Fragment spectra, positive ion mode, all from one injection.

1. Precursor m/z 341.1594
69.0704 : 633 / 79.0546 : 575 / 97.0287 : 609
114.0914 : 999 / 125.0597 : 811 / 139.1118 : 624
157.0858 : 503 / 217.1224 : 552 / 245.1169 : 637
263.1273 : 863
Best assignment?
Small ions: 157.0858 C8H13O3+, 139.1118 C9H15O+, 125.0597 C7H9O2+, 114.0914 C6H12NO+, 97.0287 C5H5O2+, 79.0546 C6H7+, 69.0704 C5H9+. Observed at 175 s.

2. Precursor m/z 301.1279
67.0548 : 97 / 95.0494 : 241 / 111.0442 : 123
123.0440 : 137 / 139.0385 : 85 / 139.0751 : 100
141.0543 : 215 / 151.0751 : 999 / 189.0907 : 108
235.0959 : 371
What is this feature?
Small ions: 123.0440 C7H7O2+, 111.0442 C6H7O2+, 95.0494 C6H7O+, 67.0548 C5H7+. Observed at 182 s.

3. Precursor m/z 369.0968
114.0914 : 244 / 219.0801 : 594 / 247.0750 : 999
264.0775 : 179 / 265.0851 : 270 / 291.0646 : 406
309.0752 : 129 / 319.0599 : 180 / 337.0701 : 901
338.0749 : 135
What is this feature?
Small ions: 114.0914 C6H12NO+. Observed at 174 s.

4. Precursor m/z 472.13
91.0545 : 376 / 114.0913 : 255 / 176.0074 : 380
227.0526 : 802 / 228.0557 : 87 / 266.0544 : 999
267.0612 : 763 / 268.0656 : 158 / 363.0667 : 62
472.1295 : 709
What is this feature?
Tentatively CC(=O)OC1C(Oc2ccc(O)cc2C(=O)OCc2ccccc2)OC(CO)C(O)C1O or a related isomer (C22H24O10, [M+Na]+). What was isolated is the M+1 isotope of that ion. (p = 0.51). Observed at 179 s.

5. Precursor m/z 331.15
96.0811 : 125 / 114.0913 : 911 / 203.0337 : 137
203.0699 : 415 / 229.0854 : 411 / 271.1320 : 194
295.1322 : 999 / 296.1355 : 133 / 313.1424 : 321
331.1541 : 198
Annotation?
Small ions: 114.0913 C6H12NO+, 96.0811 C6H10N+. Observed at 172 s.

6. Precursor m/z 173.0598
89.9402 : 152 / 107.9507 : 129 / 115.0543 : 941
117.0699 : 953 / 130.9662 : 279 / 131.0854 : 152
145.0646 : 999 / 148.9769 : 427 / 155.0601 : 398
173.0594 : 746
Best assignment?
Small ions: 117.0699 C9H9+, 115.0543 C9H7+. Observed at 178 s.

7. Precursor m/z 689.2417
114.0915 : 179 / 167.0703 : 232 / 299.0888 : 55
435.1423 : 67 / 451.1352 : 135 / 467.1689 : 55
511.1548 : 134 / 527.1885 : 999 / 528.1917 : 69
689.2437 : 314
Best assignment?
Small ions: 114.0915 C6H12NO+. Observed at 170 s.

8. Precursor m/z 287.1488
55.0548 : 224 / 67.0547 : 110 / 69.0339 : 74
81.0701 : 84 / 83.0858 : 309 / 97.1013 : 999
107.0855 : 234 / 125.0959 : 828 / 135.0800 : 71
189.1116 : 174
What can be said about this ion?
Small ions: 125.0959 C8H13O+, 107.0855 C8H11+, 97.1013 C7H13+, 83.0858 C6H11+, 81.0701 C6H9+, 69.0339 C4H5O+, 67.0547 C5H7+, 55.0548 C4H7+. Observed at 172 s.

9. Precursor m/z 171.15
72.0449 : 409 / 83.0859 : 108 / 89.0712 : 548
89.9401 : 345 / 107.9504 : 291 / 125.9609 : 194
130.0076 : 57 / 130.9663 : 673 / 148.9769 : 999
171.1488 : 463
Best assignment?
Small ions: 89.0712 C3H9N2O+, 83.0859 C6H11+, 72.0449 C3H6NO+. Observed at 187 s.

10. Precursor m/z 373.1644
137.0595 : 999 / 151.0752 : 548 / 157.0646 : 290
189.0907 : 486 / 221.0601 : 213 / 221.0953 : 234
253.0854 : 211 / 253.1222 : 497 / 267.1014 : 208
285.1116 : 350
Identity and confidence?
Unassigned. Observed at 183 s.

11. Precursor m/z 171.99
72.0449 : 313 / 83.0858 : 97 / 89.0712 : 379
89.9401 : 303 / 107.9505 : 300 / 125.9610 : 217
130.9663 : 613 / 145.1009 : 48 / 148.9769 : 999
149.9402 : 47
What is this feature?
Likely inorganic or metal-containing ion. (p = 0.80). Observed at 169 s.

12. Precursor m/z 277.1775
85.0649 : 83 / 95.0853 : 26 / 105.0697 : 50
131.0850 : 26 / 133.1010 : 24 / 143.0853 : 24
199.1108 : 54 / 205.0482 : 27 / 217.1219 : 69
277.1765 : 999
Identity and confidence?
Small ions: 95.0853 C7H11+, 85.0649 C5H9O+. Observed at 186 s.

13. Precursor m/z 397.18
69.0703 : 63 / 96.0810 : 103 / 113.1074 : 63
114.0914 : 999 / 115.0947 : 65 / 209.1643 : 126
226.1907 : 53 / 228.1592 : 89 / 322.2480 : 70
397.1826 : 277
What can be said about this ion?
Small ions: 114.0914 C6H12NO+, 113.1074 C6H13N2+, 96.0810 C6H10N+, 69.0703 C5H9+. Observed at 166 s.

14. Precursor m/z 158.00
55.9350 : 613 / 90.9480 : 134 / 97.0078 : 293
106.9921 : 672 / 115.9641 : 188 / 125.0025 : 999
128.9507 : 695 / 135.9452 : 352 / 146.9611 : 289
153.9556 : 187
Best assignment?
Likely inorganic or metal-containing ion. (p = 0.80). Observed at 189 s.

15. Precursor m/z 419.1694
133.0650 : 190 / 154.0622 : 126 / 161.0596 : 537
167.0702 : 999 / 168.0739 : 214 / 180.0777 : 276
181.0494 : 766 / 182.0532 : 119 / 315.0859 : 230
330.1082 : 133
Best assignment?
Not annotated. Observed at 177 s.

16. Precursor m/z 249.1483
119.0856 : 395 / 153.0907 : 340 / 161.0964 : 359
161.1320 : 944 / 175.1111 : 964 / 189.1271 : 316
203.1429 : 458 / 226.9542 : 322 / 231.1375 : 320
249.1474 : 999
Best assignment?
Small ions: 161.1320 C12H17+, 119.0856 C9H11+. Observed at 171 s.

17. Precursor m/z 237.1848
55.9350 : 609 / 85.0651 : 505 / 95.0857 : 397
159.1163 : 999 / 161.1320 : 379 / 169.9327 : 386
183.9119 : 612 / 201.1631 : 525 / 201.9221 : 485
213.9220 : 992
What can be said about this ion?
Small ions: 95.0857 C7H11+, 85.0651 C5H9O+. Observed at 186 s.

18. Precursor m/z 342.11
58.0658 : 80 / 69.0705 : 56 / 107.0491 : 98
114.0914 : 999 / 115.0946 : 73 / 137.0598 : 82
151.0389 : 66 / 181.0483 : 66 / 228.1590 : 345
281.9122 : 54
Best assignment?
Small ions: 114.0914 C6H12NO+, 107.0491 C7H7O+, 69.0705 C5H9+, 58.0658 C3H8N+. Observed at 169 s.

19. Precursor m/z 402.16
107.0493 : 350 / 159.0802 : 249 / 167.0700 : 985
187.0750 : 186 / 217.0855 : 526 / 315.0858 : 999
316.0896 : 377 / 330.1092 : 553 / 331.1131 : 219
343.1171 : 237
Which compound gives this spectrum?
Reads as calcium adduct ion (CaC14H34O8S+). (p = 0.70). Observed at 177 s.

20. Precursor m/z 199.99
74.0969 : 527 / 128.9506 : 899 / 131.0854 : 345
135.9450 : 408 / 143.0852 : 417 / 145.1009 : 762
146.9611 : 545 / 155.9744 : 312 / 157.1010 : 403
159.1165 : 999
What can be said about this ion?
Reads as iron adduct ion (FeC4H13O3Cl+). A better scan would help confirm this. (p = 0.92). Observed at 187 s.

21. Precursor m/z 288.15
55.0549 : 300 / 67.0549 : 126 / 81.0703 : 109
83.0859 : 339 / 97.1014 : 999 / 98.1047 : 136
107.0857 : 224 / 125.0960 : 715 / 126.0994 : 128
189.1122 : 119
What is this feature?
Small ions: 107.0857 C8H11+, 97.1014 C7H13+, 83.0859 C6H11+, 81.0703 C6H9+, 67.0549 C5H7+, 55.0549 C4H7+. Observed at 174 s.

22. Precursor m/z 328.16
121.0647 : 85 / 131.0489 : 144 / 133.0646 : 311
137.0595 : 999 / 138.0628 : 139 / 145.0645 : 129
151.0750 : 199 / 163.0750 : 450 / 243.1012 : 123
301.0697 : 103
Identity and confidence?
Small ions: 121.0647 C8H9O+. Observed at 184 s.

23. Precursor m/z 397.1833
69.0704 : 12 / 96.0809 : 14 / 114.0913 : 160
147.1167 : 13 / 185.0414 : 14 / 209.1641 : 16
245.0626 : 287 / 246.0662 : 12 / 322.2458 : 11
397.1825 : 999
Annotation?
Small ions: 114.0913 C6H12NO+. Observed at 188 s.

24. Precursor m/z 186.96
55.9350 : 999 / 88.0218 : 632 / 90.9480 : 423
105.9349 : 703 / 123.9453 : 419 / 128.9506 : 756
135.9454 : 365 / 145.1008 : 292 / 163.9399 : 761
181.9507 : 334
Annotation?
Likely inorganic or metal-containing ion. (p = 0.80). Observed at 170 s.

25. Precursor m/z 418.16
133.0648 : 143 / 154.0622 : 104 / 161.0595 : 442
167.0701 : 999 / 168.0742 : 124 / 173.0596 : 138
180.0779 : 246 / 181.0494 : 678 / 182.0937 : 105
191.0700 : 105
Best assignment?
No confident match or formula. Observed at 178 s.

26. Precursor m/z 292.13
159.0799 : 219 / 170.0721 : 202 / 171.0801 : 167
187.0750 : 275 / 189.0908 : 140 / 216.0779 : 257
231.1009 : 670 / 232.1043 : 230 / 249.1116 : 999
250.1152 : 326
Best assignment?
Reads as calcium adduct ion (CaC10H24N2O5+). (p = 0.55). Observed at 170 s.

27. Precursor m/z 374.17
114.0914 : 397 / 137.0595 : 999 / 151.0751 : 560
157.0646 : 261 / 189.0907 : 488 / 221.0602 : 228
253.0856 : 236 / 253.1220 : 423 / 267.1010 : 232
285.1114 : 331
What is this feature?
Small ions: 114.0914 C6H12NO+. Observed at 174 s.

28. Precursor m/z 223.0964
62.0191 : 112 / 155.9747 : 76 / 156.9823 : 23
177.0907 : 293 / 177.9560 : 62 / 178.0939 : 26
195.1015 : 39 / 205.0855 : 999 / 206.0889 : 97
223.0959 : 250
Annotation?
Not annotated. Observed at 170 s.

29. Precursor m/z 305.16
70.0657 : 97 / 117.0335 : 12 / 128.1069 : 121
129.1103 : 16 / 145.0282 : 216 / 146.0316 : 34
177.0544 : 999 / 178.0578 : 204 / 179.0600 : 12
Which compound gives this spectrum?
Small ions: 128.1069 C7H14NO+, 70.0657 C4H8N+. Observed at 167 s.

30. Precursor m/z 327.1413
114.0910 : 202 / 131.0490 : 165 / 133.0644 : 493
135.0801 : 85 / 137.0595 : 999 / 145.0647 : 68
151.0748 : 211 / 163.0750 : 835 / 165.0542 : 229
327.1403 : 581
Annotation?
No annotation. Observed at 172 s.

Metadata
Organism: Euphorbiaceae
MS platform: Q-Exactive Plus
Preparation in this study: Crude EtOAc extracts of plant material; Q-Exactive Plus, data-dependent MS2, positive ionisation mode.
Method: Q-Exactive Plus, ddMS2, positive mode
Setting: New Caledonia
Extract: ethyl acetate
Material: plant crude extract
Study: New Caledonian Euphorbiaceae part1
Tags: euphorbiaceae, new-caledonia
